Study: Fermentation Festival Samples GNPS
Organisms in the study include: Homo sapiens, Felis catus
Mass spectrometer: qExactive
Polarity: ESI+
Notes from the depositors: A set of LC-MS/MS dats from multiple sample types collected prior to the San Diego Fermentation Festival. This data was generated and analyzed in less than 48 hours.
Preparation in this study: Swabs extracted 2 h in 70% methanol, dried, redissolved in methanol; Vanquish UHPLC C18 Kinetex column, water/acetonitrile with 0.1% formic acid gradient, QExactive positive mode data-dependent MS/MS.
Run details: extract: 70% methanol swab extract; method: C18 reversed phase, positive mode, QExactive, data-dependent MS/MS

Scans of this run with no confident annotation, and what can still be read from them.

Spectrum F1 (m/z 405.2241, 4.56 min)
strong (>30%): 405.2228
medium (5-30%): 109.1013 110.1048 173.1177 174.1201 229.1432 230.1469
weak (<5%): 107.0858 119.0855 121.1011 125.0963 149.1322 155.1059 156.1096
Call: Fragments with one fitting formula: 173.1177 C9H17O3+, 149.1322 C11H17+, 125.0963 C8H13O+, 121.1011 C9H13+, 119.0855 C9H11+, 109.1013 C8H13+, 107.0858 C8H11+.

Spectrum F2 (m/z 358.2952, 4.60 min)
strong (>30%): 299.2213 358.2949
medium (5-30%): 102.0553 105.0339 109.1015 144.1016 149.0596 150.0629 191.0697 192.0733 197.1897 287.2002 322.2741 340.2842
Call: Fragments with one fitting formula: 144.1016 C7H14NO2+, 109.1015 C8H13+, 102.0553 C4H8NO2+.

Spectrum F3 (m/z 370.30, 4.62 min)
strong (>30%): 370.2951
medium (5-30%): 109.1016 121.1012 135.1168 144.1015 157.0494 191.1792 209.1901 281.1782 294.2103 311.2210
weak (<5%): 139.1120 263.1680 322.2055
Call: Fragments with one fitting formula: 139.1120 C9H15O+, 135.1168 C10H15+, 121.1012 C9H13+, 109.1016 C8H13+.

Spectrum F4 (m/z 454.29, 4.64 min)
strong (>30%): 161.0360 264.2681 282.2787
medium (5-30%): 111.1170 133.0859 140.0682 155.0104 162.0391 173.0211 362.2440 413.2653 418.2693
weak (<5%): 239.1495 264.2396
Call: Fragments with one fitting formula: 133.0859 C6H13O3+, 111.1170 C8H15+.

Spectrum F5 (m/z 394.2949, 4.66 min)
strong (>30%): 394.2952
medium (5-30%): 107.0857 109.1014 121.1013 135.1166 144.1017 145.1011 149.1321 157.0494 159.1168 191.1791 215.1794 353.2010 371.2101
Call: Fragments with one fitting formula: 159.1168 C12H15+, 149.1321 C11H17+, 145.1011 C11H13+, 144.1017 C7H14NO2+, 135.1166 C10H15+, 121.1013 C9H13+, 109.1014 C8H13+, 107.0857 C8H11+.

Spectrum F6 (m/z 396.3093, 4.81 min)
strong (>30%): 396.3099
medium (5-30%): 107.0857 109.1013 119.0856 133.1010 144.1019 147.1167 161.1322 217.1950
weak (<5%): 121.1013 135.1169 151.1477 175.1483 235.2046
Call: Fragments with one fitting formula: 161.1322 C12H17+, 151.1477 C11H19+, 147.1167 C11H15+, 144.1019 C7H14NO2+, 135.1169 C10H15+, 133.1010 C10H13+, 121.1013 C9H13+, 119.0856 C9H11+, 109.1013 C8H13+, 107.0857 C8H11+.

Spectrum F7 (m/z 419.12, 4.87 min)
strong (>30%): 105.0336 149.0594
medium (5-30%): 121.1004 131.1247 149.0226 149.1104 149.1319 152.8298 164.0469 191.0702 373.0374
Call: Fragments with one fitting formula: 149.1319 C11H17+, 121.1004 C9H13+.

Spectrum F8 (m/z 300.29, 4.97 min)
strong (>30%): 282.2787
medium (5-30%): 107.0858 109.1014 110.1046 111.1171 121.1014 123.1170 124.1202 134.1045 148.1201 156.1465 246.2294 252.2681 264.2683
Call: Fragments with one fitting formula: 111.1171 C8H15+. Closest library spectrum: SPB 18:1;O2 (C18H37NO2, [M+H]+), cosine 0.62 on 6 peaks; too weak to name it.
